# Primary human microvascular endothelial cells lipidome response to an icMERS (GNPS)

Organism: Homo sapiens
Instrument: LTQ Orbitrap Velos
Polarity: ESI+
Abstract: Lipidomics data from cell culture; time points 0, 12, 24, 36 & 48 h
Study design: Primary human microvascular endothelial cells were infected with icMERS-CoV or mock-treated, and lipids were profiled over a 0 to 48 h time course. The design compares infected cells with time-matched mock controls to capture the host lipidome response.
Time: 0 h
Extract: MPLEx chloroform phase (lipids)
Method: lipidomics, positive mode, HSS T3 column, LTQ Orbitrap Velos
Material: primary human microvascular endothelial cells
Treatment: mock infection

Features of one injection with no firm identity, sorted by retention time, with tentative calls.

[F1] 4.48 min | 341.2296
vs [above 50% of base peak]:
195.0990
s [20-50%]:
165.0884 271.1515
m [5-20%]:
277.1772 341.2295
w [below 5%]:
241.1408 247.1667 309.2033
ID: Ranked ion formulas (unconfirmed): C17H34NaO5+ (score 0.26, explains 100%).

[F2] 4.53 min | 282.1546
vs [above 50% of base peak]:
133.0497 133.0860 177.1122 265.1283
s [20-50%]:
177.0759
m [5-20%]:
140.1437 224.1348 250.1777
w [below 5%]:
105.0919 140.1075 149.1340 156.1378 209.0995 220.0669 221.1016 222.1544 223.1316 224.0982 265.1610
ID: Tentatively 1,3,6,9,12,15-hexaoxacycloheptadecan-2-one, O=C1OCCOCCOCCOCCOCCO1 (C11H20O7, [M+NH4]+). Likely class: Organic carbonic acids and derivatives. Estimated probability 0.69.
Chance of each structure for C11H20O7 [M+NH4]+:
- 1,3,6,9,12,15-hexaoxacycloheptadecan-2-one, O=C1OCCOCCOCCOCCOCCO1, p=0.69
- 1,3,6,9,12,15-hexaoxacycloheptadecan-4-one, O=C1COCCOCCOCCOCCOCO1, p=0.03
- other, p=0.28
Fragment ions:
- 133.0497: C5H9O4+
- 133.0860: C6H13O3+
- 177.0759: C7H13O5+
- 177.1122: C8H17O4+
- 265.1283: C11H21O7+ (loss of NH3)

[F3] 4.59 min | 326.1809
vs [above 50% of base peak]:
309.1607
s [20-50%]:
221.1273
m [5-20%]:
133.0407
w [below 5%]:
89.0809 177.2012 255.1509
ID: Ion formula C13H28NO8+; adduct and structure open. A better scan would help confirm this. Much of the strong signal is not assigned to this ion.
